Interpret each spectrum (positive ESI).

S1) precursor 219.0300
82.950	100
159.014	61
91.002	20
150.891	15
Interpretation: Likely inorganic or metal-containing ion. A better scan would help confirm this. Confidence 0.78. It comes off at 1.8 min.

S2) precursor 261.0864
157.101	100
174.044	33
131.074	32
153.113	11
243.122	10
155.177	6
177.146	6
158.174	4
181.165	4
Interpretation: Composition C8H18N2NaO4S+; not identified further. A better scan would help confirm this. It comes off at 1.9 min.

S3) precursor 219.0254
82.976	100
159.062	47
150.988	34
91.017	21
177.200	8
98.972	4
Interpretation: Likely inorganic or metal-containing ion. A better scan would help confirm this. Confidence 0.76. It comes off at 1.8 min.

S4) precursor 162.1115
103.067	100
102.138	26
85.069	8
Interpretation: Ion formula probably C7H16NO3+. Some main peaks are unassigned, so the spectrum may be mixed. It comes off at 1.9 min.

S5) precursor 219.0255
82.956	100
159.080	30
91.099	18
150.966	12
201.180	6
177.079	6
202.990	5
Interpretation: Likely inorganic or metal-containing ion. A better scan would help confirm this. Confidence 0.76. It comes off at 1.9 min.

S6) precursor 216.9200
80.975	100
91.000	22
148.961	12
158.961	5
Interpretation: Likely inorganic or metal-containing ion. A better scan would help confirm this. Confidence 0.78. It comes off at 1.8 min.

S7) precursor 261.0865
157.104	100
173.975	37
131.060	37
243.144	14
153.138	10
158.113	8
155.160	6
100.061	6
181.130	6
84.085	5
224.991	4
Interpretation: Composition C8H18N2NaO4S+; not identified further. A better scan would help confirm this. Some main peaks are unassigned, so the spectrum may be mixed. It comes off at 1.9 min.

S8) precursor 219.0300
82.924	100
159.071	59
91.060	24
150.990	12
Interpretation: Likely inorganic or metal-containing ion. A better scan would help confirm this. Confidence 0.78. It comes off at 1.8 min.

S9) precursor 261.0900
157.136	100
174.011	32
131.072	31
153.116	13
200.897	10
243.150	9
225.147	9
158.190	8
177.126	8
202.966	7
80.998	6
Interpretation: Composition C8H18N2NaO4S+; not identified further. A better scan would help confirm this. Some main peaks are unassigned, so the spectrum may be mixed. It comes off at 1.9 min.

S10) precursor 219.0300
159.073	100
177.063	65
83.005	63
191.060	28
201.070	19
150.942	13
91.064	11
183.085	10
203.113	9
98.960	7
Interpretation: Likely inorganic or metal-containing ion. A better scan would help confirm this. Confidence 0.78. It comes off at 1.9 min.

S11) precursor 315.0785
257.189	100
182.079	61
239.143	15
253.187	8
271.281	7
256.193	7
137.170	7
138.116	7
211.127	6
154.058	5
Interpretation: Ion formula probably C10H16N2NaO8+. A better scan would help confirm this. Some main peaks are unassigned, so the spectrum may be mixed. It comes off at 1.9 min.

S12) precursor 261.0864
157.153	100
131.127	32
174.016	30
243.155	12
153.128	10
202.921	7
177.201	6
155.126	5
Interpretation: Composition C8H18N2NaO4S+; not identified further. A better scan would help confirm this. Some main peaks are unassigned, so the spectrum may be mixed. It comes off at 1.8 min.

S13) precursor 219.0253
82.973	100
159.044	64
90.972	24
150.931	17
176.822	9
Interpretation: Likely inorganic or metal-containing ion. Confidence 0.65. It comes off at 1.8 min.

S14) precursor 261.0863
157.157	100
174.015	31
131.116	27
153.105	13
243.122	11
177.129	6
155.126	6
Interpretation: Composition C8H18N2NaO4S+; not identified further. A better scan would help confirm this. Some main peaks are unassigned, so the spectrum may be mixed. It comes off at 1.8 min.

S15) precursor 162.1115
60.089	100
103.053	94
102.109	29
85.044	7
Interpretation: Ion formula probably C7H16NO3+. A better scan would help confirm this. Some main peaks are unassigned, so the spectrum may be mixed. It comes off at 1.9 min.

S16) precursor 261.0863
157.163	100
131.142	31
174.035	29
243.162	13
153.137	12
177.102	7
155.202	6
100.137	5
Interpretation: Composition C8H18N2NaO4S+; not identified further. A better scan would help confirm this. Some main peaks are unassigned, so the spectrum may be mixed. It comes off at 1.8 min.

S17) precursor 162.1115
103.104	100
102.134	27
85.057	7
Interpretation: Ion formula probably C7H16NO3+. A better scan would help confirm this. Some main peaks are unassigned, so the spectrum may be mixed. It comes off at 1.9 min.

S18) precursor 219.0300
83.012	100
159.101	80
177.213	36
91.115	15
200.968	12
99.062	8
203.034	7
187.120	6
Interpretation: Likely inorganic or metal-containing ion. A better scan would help confirm this. Confidence 0.78. It comes off at 1.9 min.

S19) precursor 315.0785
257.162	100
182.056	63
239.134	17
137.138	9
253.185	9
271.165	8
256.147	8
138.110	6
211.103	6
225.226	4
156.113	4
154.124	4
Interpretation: Ion formula probably C10H16N2NaO8+. A better scan would help confirm this. Some main peaks are unassigned, so the spectrum may be mixed. It comes off at 1.9 min.

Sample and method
Organism: Homo sapiens
Instrument: LTQ Orbitrap Velos (Thermo Scientific)
This injection: material: maternal plasma
Title: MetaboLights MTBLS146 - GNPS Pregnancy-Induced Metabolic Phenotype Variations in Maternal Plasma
